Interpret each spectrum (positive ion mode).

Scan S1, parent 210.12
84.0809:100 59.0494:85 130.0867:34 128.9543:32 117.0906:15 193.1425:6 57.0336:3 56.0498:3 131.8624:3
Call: Small ions: 130.0867 C6H12NO2+, 117.0906 C6H13O2+, 84.0809 C5H10N+, 59.0494 C3H7O+. Commonly read as 84.0809 (lysine or pipecolate immonium), though other structures fit. Formula: undetermined. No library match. Retention time: 1024 s.

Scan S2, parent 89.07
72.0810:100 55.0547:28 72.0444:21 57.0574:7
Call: Small ions: 72.0444 C3H6NO+. Formula: undetermined. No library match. Retention time: 1040 s.

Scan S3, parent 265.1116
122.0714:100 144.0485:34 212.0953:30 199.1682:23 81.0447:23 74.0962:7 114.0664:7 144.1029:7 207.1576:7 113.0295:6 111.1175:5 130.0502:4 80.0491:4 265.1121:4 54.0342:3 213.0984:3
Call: Small ions: 122.0714 C6H8N3+, 114.0664 C4H8N3O+, 81.0447 C4H5N2+, 74.0962 C4H12N+. Formula: undetermined. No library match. Retention time: 1106 s.

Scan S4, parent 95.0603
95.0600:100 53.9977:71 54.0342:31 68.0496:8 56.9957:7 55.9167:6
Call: Small ions: 68.0496 C4H6N+, 54.0342 C3H4N+. Formula: undetermined. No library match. Retention time: 1141 s.

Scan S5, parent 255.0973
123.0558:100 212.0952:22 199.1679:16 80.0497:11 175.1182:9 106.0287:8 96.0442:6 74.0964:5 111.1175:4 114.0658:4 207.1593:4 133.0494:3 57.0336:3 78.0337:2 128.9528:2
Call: Small ions: 96.0442 C5H6NO+, 80.0497 C5H6N+, 74.0964 C4H12N+. Formula: undetermined. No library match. Retention time: 1151 s.

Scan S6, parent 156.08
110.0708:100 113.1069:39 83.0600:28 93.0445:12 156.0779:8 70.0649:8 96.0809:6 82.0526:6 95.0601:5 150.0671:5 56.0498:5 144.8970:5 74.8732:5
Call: Small ions: 56.0498 C3H6N+. Formula: undetermined. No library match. Retention time: 1159 s.

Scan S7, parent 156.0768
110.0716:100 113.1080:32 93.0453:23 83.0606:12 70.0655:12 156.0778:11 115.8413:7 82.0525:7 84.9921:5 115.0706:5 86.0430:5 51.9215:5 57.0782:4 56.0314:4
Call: Small ions: 110.0716 C5H8N3+, 83.0606 C4H7N2+, 70.0655 C4H8N+. Commonly read as 110.0716 (histidine immonium), though other structures fit. Formula: undetermined. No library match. Retention time: 1192 s.

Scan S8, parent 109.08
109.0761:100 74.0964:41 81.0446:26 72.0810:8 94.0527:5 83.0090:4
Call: Formula: undetermined. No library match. Retention time: 1206 s.

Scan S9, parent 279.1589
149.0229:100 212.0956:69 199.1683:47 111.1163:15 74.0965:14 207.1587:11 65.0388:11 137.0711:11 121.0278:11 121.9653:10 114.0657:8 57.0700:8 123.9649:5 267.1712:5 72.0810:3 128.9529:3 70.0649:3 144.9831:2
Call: Small ions: 149.0229 C8H5O3+, 114.0657 C4H8N3O+, 74.0965 C4H12N+, 65.0388 C5H5+, 57.0700 C4H9+. Commonly read as 149.0229 (phthalate), though other structures fit. Formula: undetermined. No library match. Retention time: 1376 s.

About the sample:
Organism: Homo sapiens
Acquired on: Q Exactive
Preparation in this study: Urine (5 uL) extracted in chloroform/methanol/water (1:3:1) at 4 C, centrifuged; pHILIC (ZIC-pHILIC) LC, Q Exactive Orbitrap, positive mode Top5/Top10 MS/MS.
Smoking: NonSmoker
Method: pHILIC, Q Exactive, positive mode MS/MS
Material: urine
Extract: chloroform/methanol/water (1:3:1)
Clinical group: resistant hypertension patients
Data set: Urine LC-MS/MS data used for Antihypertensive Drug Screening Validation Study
